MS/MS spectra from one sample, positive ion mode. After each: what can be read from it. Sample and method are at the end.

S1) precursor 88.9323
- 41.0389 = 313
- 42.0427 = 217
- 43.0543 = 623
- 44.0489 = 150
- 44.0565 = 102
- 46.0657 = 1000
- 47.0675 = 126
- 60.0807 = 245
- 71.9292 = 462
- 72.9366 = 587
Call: Probably not a sample metabolite as such: iron adduct ion, FeHO2+.

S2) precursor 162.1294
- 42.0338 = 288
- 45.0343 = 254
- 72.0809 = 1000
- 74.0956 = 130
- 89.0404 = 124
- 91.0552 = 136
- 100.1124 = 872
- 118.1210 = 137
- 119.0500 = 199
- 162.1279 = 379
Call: Low-mass fragments fit 100.1124 C6H14N+, 74.0956 C4H12N+, 72.0809 C4H10N+, 42.0338 C2H4N+.

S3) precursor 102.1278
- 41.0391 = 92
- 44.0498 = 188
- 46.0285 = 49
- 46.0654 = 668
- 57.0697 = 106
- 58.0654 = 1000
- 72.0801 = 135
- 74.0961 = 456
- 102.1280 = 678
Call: [M+H]+ of C6H15N, probably Triethylamine, CCN(CC)CC. Class: Organonitrogen compounds.
Candidates for C6H15N [M+H]+, with the chance of each: Triethylamine, CCN(CC)CC, p=80%; other, p=20%

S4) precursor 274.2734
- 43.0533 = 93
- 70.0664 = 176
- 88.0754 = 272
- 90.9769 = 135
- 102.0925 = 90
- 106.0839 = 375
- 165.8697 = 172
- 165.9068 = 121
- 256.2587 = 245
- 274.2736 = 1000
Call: Composition C16H36NO2+; not identified further.

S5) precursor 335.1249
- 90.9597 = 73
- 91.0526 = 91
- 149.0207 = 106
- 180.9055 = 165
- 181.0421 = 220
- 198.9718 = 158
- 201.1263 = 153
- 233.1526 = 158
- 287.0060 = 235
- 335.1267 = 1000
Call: Ion formula probably C19H20NaO4+.

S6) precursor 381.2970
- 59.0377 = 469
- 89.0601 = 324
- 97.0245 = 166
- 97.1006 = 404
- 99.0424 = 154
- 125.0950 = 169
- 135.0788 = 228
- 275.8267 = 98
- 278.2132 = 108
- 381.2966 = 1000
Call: Low-mass fragments fit 97.1006 C7H13+, 89.0601 C4H9O2+. Possible markers: 89.0601 (polyethylene glycol unit).

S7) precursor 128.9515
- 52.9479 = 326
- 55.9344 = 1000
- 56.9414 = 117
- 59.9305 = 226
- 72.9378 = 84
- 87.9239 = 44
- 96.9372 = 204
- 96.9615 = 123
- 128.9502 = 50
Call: Reads as inorganic or metal-containing ion.

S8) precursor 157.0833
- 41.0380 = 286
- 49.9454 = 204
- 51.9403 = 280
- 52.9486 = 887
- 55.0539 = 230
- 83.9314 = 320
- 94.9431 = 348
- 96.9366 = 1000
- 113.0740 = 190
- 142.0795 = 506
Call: No annotation.

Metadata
Organism: Homo sapiens
Acquired on: 6545 Q-TOF LC/MS
Title: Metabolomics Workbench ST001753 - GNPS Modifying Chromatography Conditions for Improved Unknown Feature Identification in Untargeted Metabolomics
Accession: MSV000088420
